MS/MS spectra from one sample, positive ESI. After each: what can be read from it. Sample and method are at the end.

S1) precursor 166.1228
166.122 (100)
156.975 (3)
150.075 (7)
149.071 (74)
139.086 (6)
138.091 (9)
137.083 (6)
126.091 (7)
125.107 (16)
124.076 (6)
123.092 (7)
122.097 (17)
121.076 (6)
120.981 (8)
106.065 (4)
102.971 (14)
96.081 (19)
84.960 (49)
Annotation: Composition C10H16NO+; not identified further. Elutes at 20 s.

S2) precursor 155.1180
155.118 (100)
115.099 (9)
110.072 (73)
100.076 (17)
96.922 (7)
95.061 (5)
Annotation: Tentative composition C8H15N2O+. Confidence 0.81. Elutes at 21 s.
Annotated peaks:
- 155.118: C8H15N2O+ (precursor)
- 100.076: C5H10NO+ (loss of C3H5N)
- 95.061: C5H7N2+ (loss of C3H8O)

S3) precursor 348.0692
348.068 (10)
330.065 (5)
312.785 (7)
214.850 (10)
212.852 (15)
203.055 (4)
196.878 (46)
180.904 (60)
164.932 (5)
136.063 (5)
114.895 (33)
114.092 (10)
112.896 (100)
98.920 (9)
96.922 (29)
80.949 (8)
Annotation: Tentative composition C11H19KNO9+. Another ion of the same compound would help confirm this. Much of the strong signal is not assigned to this ion. Elutes at 21 s.

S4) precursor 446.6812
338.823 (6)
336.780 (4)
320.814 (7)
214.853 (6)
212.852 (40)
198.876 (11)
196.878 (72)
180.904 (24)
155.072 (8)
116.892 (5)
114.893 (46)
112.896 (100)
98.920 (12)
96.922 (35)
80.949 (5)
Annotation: Likely inorganic or metal-containing ion. Confidence 0.80. Elutes at 21 s.

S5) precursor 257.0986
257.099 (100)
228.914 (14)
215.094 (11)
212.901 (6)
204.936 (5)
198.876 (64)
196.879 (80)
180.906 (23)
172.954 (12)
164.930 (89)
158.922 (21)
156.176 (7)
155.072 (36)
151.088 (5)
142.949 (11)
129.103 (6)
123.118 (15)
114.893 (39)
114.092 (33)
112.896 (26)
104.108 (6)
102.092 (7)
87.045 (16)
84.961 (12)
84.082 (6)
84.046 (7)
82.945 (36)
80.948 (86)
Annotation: Fragments with one fitting formula: 123.118 C9H15+, 104.108 C5H14NO+, 87.045 C4H7O2+, 84.082 C5H10N+, 84.046 C4H6NO+. Elutes at 22 s.

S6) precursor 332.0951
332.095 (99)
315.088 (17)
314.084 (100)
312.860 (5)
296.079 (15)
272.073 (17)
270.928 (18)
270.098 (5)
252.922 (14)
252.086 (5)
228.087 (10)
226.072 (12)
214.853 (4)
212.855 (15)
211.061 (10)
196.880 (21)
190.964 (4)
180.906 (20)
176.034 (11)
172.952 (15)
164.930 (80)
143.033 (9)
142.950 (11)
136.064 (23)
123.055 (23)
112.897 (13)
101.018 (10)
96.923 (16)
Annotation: Tentatively N-acetylneuraminate, CC(=O)NC1C(O)CC(O)(C(=O)O)OC1C(O)C(O)CO (C11H19NO9, [M+Na]+). Much of the strong signal is not assigned to this ion. Elutes at 23 s.

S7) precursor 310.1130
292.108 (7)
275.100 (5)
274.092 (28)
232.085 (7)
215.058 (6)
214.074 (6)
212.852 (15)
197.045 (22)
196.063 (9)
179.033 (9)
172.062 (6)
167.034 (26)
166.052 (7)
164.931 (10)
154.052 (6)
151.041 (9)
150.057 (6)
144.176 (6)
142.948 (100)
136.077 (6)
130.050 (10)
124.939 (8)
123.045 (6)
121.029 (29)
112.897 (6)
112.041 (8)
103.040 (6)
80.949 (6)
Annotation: Composition C11H20NO9+; not identified further. Much of the strong signal is not assigned to this ion. Elutes at 23 s.

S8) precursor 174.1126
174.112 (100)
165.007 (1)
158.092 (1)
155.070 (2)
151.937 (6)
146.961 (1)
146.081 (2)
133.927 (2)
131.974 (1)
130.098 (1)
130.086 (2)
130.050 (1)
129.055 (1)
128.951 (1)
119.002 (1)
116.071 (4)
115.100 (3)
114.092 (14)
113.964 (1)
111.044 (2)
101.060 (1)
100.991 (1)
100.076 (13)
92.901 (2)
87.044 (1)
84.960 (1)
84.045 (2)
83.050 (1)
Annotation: Ion C8H16NO3+, likely [M+H]+ of C8H15NO3; structure open. Confidence 0.86. Elutes at 24 s.
Annotated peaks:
- 174.112: C8H16NO3+ (precursor)
- 146.081: C6H12NO3+ (loss of C2H4)
- 130.086: C6H12NO2+ (loss of C2H4O)
- 130.050: C5H8NO3+ (loss of C3H8)
- 129.055: C6H9O3+ (loss of C2H7N)
- 116.071: C5H10NO2+ (loss of C3H6O)
- 114.092: C6H12NO+ (loss of C2H4O2)
- 111.044: C6H7O2+ (loss of C2H9NO)
- 101.060: C5H9O2+ (loss of C3H7NO)
- 100.076: C5H10NO+ (loss of C3H6O2)
- 87.044: C4H7O2+ (loss of C4H9NO)
- 84.045: C4H6NO+ (loss of C4H10O2)
- 83.050: C5H7O+ (loss of C3H9NO2)

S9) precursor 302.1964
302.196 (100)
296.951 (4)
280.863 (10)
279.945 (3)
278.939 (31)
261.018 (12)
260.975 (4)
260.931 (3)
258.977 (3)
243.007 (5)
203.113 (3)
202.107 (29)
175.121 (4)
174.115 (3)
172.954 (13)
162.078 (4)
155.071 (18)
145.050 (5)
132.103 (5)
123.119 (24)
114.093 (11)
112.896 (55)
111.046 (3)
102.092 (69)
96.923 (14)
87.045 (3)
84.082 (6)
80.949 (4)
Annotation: Ion C15H28NO5+, likely [M+H]+ of C15H27NO5; structure open. This scan alone may not settle the call. Confidence 0.75. Elutes at 24 s.
Annotated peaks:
- 302.196: C15H28NO5+ (precursor)
- 202.107: C9H16NO4+ (loss of C6H12O)
- 174.115: C8H16NO3+ (loss of C7H12O2)
- 162.078: C6H12NO4+ (loss of C9H16O)
- 145.050: C6H9O4+ (loss of C9H19NO)
- 132.103: C6H14NO2+ (loss of C9H14O3)
- 123.119: C9H15+ (loss of C6H13NO5)
- 114.093: C6H12NO+ (loss of C9H16O4)
- 111.046: C6H7O2+ (loss of C9H21NO3)
- 102.092: C5H12NO+
- 87.045: C4H7O2+
- 84.082: C5H10N+

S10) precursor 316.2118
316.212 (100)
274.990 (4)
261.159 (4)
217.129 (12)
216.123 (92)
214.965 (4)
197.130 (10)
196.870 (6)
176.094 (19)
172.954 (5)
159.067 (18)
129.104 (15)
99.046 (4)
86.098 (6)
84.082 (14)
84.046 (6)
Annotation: Ion C16H30NO5+, likely [M+H]+ of C16H29NO5; structure open. Confidence 0.74. Elutes at 25 s.
Ranked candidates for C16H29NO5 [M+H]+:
- 0.07 C=C(CC(=O)OC)OOCCN1C(C)(C)CC(O)CC1(C)C
- 0.05 COC(=O)CCC(=O)OCCN1C(C)(C)CC(O)CC1(C)C
- 0.88 not listed
Annotated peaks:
- 316.212: C16H30NO5+ (precursor)
- 216.123: C10H18NO4+ (loss of C6H12O)
- 176.094: C7H14NO4+ (loss of C9H16O)
- 159.067: C7H11O4+ (loss of C9H19NO)
- 99.046: C5H7O2+
- 86.098: C5H12N+
- 84.082: C5H10N+
- 84.046: C4H6NO+

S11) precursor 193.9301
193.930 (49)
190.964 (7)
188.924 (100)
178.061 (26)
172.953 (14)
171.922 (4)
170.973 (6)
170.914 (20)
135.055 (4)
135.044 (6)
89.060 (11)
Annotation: Probably not a sample metabolite as such: iron adduct ion, FeC3H5NO3Cl+. Confidence 0.96. Elutes at 25 s.

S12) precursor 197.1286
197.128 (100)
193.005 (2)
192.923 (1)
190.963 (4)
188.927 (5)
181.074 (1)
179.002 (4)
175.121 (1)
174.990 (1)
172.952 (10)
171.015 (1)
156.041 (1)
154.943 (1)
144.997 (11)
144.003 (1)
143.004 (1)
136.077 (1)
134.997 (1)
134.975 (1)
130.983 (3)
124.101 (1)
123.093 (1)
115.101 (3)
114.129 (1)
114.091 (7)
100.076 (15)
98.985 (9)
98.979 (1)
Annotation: Tentative composition C10H17N2O2+. Elutes at 26 s.

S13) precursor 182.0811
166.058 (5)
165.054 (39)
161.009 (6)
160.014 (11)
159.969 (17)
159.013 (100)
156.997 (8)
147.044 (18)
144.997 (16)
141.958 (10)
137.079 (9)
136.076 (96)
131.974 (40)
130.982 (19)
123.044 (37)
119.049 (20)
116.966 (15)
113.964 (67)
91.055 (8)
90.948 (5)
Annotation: Composition C9H12NO3+; not identified further. Much of the strong signal is not assigned to this ion. Elutes at 26 s.

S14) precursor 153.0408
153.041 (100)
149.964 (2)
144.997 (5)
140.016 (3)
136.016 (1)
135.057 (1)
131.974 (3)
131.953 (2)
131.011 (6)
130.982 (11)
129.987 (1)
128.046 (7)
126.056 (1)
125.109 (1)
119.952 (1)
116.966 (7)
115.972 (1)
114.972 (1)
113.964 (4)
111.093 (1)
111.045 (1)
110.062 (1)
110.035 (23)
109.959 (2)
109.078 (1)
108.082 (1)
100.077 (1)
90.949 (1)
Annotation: Tentative composition C5H5N4O2+. Elutes at 27 s.

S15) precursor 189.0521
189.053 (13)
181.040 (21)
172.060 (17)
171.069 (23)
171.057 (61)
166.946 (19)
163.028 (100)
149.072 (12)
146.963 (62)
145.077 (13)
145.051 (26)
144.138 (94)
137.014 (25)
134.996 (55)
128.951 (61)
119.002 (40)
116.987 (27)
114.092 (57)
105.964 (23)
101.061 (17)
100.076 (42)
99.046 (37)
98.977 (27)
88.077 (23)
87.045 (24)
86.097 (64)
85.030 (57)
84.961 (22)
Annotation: Fragments with one fitting formula: 87.045 C4H7O2+, 85.030 C4H5O2+. Elutes at 27 s.

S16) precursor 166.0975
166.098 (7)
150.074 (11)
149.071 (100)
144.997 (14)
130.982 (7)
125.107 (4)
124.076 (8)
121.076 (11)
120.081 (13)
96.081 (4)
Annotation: Ion C8H12N3O+, likely [M+H]+ of C8H11N3O; structure open. Confidence 0.84. Elutes at 28 s.
Ranked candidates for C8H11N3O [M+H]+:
- 0.25 (3-amino-4-methylphenyl)urea, Cc1ccc(NC(N)=O)cc1N
- 0.11 (5-amino-2-methylphenyl)urea, Cc1ccc(N)cc1NC(N)=O
- 0.03 (3-amino-2-methylphenyl)urea, Cc1c(N)cccc1NC(N)=O
- 0.61 not listed
Annotated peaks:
- 166.098: C8H12N3O+ (precursor)
- 149.071: C8H9N2O+ (loss of NH3)
- 124.076: C7H10NO+ (loss of CH2N2)
- 121.076: C7H9N2+ (loss of CH3NO)
- 96.081: C6H10N+ (loss of C2H2N2O)

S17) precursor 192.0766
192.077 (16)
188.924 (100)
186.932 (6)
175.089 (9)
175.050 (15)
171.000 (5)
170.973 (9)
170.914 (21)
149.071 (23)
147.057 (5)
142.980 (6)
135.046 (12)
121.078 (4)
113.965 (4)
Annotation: Tentative composition C9H10N3O2+. Much of the strong signal is not assigned to this ion. Elutes at 28 s.

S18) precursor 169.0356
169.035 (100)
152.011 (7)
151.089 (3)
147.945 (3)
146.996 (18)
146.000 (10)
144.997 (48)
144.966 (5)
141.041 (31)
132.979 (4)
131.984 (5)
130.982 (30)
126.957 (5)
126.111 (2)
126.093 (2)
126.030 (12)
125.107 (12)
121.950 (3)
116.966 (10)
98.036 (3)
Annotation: Composition C5H5N4O3+; not identified further. Elutes at 28 s.

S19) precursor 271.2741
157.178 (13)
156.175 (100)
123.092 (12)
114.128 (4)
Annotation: Ion C16H35N2O+, likely [M+H]+ of C16H34N2O; structure open. Likely class: Carboxylic acids and derivatives. Confidence 0.86. Elutes at 29 s.
Annotated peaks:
- 156.175: C10H22N+ (loss of C6H13NO)
- 114.128: C7H16N+ (loss of C9H19NO)

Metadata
Organism: Homo sapiens
MS platform: Q Exactive
Study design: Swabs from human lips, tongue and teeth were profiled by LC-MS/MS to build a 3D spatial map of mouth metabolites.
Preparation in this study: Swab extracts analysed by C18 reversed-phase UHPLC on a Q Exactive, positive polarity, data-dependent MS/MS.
Method: C18 RP-UHPLC, Q Exactive, positive mode
Material: mouth swab
Dataset: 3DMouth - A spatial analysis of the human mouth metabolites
Tags: Human, Swab, Mouth, Teeth
Accession: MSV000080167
